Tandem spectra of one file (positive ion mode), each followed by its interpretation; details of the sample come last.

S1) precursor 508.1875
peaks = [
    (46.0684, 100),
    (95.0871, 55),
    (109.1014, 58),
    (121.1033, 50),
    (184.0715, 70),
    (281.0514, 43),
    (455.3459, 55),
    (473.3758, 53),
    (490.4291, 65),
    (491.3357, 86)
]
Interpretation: Fragments with one fitting formula: 109.1014 C8H13+. It comes off at 484 s.

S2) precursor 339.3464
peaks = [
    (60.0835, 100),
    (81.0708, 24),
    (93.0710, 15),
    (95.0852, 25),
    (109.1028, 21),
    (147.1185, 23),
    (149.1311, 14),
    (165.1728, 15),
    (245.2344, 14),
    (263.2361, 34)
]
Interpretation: Fragments with one fitting formula: 93.0710 C7H9+, 81.0708 C6H9+. It comes off at 497 s.

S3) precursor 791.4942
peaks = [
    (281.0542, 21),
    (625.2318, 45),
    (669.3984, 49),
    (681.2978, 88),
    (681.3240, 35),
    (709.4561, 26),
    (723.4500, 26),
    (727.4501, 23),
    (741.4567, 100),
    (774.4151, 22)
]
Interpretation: Unassigned. It comes off at 485 s.

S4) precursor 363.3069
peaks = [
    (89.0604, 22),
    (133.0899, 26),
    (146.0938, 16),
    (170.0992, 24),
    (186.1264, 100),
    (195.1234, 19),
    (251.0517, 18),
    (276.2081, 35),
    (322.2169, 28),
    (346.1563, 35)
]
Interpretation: Best ion formula, uncertain: C20H43O5+. This ion alone may not settle the call. It comes off at 490 s.

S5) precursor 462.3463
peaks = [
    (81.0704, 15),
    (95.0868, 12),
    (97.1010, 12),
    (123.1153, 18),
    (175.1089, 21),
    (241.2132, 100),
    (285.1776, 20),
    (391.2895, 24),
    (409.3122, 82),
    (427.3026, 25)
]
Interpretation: Fragments with one fitting formula: 97.1010 C7H13+, 95.0868 C7H11+, 81.0704 C6H9+. It comes off at 495 s.

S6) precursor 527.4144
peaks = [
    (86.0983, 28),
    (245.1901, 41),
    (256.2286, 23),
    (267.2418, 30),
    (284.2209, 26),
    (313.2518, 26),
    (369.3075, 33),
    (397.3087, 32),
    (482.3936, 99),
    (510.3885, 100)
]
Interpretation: [M+NH4]+ of C28H51N3O5; probably Xefoampeptide A, CCCCCCCC1CC(=O)NC(CC(C)C)C(=O)NC(CC(C)C)C(=O)NC(CC(C)C)C(=O)O1 or a near isomer. (p = 0.72). It comes off at 490 s.
Assigned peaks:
- 245.1901 = C17H25O+
- 256.2286 = C15H30NO2+
- 267.2418 = C16H31N2O+
- 284.2209 = C16H30NO3+
- 369.3075 = C21H41N2O3+
- 482.3936 = C27H52N3O4+ (loss of CH3NO)
- 510.3885 = C28H52N3O5+ (loss of NH3)
Chance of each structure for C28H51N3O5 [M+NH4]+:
- Xefoampeptide A, CCCCCCCC1CC(=O)NC(CC(C)C)C(=O)NC(CC(C)C)C(=O)NC(CC(C)C)C(=O)O1 (72%)
- other (28%)

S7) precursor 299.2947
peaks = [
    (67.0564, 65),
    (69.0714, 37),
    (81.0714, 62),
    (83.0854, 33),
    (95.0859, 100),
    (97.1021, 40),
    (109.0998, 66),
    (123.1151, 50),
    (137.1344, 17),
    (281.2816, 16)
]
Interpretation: Ion C19H39O2+, likely [M+H]+ of C19H38O2; structure open. (p = 0.85). It comes off at 490 s.
Assigned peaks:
- 69.0714 = C5H9+
- 81.0714 = C6H9+
- 83.0854 = C6H11+
- 95.0859 = C7H11+
- 97.1021 = C7H13+
- 109.0998 = C8H13+
- 123.1151 = C9H15+
- 281.2816 = C19H37O+ (loss of H2O)
Chance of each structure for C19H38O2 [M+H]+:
- nonadec-10-ene-1,2-diol, CCCCCCCCC=CCCCCCCCC(O)CO (7%)
- 10-hydroxynonadecan-2-one, CCCCCCCCCC(O)CCCCCCCC(C)=O (5%)
- other (88%)

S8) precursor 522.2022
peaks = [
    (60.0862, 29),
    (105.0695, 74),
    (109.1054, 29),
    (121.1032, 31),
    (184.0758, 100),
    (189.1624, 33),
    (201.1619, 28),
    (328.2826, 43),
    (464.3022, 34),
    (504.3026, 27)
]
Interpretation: No annotation. It comes off at 484 s.

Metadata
Source given for the study: unidentified soil organisms
Acquired on: TripleTOF 5600
Method: positive mode, TripleTOF 5600
Material: soil
Dataset: Nitrogen deposition soil samples
